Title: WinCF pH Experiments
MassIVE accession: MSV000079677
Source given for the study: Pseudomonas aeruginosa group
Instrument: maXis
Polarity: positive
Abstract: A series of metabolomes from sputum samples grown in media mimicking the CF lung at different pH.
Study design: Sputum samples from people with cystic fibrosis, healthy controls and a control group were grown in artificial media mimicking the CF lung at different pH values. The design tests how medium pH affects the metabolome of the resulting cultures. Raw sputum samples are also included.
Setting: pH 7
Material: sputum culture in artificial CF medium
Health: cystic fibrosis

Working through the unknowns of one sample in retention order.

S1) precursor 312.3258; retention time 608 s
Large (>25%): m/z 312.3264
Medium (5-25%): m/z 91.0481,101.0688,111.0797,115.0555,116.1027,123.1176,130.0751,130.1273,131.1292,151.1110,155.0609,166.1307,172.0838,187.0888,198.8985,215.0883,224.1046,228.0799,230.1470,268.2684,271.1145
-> Best ion formula, uncertain: C20H42NO+.

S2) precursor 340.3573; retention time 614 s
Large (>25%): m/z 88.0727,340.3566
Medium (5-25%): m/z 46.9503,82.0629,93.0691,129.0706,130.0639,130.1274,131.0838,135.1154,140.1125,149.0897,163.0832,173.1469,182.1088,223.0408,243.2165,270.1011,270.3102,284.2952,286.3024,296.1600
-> Best ion formula, uncertain: C22H46NO+. A better scan would help confirm this. Some main peaks are unassigned, so the spectrum may be mixed.

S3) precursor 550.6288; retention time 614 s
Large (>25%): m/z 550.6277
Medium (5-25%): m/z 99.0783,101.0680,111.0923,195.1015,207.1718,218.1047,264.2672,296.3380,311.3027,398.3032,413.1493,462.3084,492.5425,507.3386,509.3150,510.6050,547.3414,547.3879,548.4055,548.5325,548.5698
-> Best ion formula, uncertain: C38H80N+.

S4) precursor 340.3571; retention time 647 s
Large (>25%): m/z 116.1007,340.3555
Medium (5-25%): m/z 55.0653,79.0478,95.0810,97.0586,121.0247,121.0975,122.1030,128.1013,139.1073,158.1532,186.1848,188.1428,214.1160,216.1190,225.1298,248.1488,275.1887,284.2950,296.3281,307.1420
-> Best ion formula, uncertain: C22H46NO+. A better scan would help confirm this. Some main peaks are unassigned, so the spectrum may be mixed.

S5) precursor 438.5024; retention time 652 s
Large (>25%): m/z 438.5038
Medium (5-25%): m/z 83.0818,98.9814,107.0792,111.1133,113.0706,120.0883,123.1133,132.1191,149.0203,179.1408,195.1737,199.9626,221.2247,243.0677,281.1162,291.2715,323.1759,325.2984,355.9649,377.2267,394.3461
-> Best ion formula, uncertain: C30H64N+. A better scan would help confirm this.

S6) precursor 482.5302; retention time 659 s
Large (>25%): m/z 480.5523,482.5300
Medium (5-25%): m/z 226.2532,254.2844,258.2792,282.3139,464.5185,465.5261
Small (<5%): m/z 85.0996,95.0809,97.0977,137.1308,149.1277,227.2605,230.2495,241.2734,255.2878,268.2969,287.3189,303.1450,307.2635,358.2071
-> Mass differences fit H2O to 464.5185. Fragments with one fitting formula: 149.1277 C6H17N2O2+.

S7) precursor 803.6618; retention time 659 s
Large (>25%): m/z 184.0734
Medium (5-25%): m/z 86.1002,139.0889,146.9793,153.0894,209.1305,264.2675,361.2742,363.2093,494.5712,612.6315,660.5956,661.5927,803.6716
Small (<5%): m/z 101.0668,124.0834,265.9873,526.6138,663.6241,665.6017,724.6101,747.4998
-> Best ion formula, uncertain: C45H92N2O7P+.
Annotated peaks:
209.1305 C9H22O3P+
264.2675 C18H34N+
663.6241 C43H83O4+
665.6017 C42H82O3P+
803.6716 precursor

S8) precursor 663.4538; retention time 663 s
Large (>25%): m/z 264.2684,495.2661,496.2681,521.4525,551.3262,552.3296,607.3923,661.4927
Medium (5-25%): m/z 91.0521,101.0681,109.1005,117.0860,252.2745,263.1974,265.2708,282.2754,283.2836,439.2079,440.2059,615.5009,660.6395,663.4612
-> [M+H]+ of C42H63O4P; best candidate, uncertain: Tris(2,4-di-tert-butylphenyl)phosphate, CC(C)(C)c1ccc(OP(=O)(Oc2ccc(C(C)(C)C)cc2C(C)(C)C)Oc2ccc(C(C)(C)C)cc2C(C)(C)C)c(C(C)(C)C)c1. Some main peaks are unassigned, so the spectrum may be mixed.

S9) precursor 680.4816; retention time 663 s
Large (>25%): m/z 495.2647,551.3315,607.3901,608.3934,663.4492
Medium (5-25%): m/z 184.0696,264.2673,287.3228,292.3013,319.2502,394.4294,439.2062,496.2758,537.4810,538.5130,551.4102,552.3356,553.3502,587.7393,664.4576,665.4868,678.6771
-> Likely Tris(2,4-di-tert-butylphenyl)phosphate, CC(C)(C)c1ccc(OP(=O)(Oc2ccc(C(C)(C)C)cc2C(C)(C)C)Oc2ccc(C(C)(C)C)cc2C(C)(C)C)c(C(C)(C)C)c1 (C42H63O4P, [M+NH4]+). Likely class: Organic phosphoric acids and derivatives.
Annotated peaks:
264.2673 C18H34N+
292.3013 C20H38N+
495.2647 C30H40O4P+
496.2758 C30H41O4P+•
551.3315 C34H48O4P+
607.3901 C38H56O4P+ (C4H11N lost)
663.4492 C42H64O4P+ (NH3 lost)
664.4576 C42H65O4P+•
Chance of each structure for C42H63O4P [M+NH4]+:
Tris(2,4-di-tert-butylphenyl)phosphate, CC(C)(C)c1ccc(OP(=O)(Oc2ccc(C(C)(C)C)cc2C(C)(C)C)Oc2ccc(C(C)(C)C)cc2C(C)(C)C)c(C(C)(C)C)c1 0.76
other 0.24

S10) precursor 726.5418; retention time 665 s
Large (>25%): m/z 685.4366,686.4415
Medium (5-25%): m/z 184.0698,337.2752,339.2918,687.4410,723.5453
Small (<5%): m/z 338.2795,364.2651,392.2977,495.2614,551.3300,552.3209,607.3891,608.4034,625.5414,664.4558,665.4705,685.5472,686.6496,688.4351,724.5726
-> Best ion formula, uncertain: C41H77NO7P+. Some main peaks are unassigned, so the spectrum may be mixed.

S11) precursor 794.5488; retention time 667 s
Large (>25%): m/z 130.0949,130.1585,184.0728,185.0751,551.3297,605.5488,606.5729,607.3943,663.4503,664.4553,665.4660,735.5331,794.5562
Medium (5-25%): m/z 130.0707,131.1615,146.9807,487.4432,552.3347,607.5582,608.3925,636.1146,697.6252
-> Fragments with one fitting formula: 130.1585 C8H20N+.

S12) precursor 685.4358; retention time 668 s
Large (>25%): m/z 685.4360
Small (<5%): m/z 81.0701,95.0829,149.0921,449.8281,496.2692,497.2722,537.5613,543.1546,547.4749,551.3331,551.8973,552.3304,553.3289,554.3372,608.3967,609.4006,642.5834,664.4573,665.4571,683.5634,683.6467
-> Best ion formula, uncertain: C42H63NaO4P+. Another ion of the same compound would help confirm this.

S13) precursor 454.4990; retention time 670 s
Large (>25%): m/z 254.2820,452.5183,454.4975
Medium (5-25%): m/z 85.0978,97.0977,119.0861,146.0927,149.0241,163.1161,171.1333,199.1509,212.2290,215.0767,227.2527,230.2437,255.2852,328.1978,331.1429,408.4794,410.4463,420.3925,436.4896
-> Ion formula C30H64NO+; adduct and structure open. A better scan would help confirm this. Some main peaks are unassigned, so the spectrum may be mixed.

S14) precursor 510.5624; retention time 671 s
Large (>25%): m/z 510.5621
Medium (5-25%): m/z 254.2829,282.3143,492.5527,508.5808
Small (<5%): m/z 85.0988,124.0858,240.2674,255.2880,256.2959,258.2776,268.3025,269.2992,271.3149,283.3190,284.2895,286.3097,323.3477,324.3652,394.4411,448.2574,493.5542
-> C34H72NO+; most likely C34H71NO as [M+H]+. No structure assigned. Likely class: Organonitrogen compounds.
Annotated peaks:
240.2674 C16H34N+
254.2829 C17H36N+
258.2776 C16H36NO+
282.3143 C19H40N+
286.3097 C18H40NO+
394.4411 C27H56N+
492.5527 C34H70N+ (H2O lost)
510.5621 precursor
Chance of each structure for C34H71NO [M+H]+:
CCCCCCCCCCCCCCCCCC[NH+]([O-])CCCCCCCCCCCCCCCC (in silico) 0.19
N-ethyl-N-hexadecylhexadecan-1-amine oxide, CCCCCCCCCCCCCCCC[N+]([O-])(CC)CCCCCCCCCCCCCCCC 0.07
other 0.74

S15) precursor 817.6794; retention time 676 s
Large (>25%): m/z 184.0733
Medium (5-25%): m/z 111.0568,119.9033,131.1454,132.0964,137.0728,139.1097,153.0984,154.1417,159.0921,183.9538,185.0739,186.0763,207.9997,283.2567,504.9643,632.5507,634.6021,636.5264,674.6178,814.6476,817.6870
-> Likely the lipid PC O-38:2 (C46H90NO7P, [M+NH4]+).
Annotated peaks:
207.9997 C5H7NO6P+
674.6178 C40H85NO4P+
817.6870 precursor

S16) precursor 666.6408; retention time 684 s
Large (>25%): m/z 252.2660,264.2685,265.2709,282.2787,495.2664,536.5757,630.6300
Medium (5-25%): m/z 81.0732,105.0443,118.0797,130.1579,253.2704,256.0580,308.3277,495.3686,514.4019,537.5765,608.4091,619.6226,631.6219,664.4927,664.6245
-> Likely the lipid Cer 42:1;O3 (C42H83NO4, [M+H]+).

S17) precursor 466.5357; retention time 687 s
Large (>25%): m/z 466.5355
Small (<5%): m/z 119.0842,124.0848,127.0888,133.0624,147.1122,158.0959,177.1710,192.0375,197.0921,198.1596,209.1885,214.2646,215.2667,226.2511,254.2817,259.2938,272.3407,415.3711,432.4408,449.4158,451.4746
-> Best ion formula, uncertain: C32H68N+. A better scan would help confirm this.

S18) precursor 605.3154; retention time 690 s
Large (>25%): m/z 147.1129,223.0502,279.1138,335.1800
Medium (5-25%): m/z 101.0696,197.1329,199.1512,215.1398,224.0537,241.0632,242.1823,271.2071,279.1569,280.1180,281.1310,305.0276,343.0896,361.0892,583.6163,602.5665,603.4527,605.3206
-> [M+H]+ of C33H50O6P2; best candidate, uncertain: Bis (2,4-di-tert-butylphenyl) pentaerythritol diphosphite, CC(C)(C)c1ccc(OP2OCC3(CO2)COP(Oc2ccc(C(C)(C)C)cc2C(C)(C)C)OC3)c(C(C)(C)C)c1.

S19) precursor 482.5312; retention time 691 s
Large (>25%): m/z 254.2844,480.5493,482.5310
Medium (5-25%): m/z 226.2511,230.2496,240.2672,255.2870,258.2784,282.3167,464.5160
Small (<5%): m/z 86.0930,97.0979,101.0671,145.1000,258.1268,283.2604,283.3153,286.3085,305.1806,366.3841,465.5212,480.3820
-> C32H68NO+; most likely C32H67NO as [M+H]+. No structure assigned.
Annotated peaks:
226.2511 C15H32N+
240.2672 C16H34N+
254.2844 C17H36N+
258.2784 C16H36NO+
282.3167 C19H40N+
286.3085 C18H40NO+
464.5160 C32H66N+ (H2O lost)
482.5310 precursor
Chance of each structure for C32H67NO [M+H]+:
N-hexadecylhexadecan-1-amine oxide, CCCCCCCCCCCCCCCC[NH+]([O-])CCCCCCCCCCCCCCCC 0.26
CCCCCCCCCCCCCCCCCC[NH+]([O-])CCCCCCCCCCCCCC (in silico) 0.05
other 0.69

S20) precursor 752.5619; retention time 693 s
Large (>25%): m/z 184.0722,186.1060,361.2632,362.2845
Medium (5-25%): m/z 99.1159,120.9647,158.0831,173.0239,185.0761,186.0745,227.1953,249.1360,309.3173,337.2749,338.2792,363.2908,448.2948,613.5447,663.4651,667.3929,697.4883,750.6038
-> Best ion formula, uncertain: C43H79NO7P+. A better scan would help confirm this.

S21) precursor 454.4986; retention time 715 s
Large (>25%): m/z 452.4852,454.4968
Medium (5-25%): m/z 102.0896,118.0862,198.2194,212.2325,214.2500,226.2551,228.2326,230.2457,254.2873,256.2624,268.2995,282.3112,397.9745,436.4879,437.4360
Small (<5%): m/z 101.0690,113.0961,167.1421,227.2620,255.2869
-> Best ion formula, uncertain: C30H64NO+. A better scan would help confirm this.

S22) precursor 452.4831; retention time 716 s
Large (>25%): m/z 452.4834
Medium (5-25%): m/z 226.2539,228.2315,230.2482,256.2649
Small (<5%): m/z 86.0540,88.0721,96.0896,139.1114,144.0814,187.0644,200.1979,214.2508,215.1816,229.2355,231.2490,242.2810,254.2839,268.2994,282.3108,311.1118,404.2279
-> Best ion formula, uncertain: C30H62NO+.
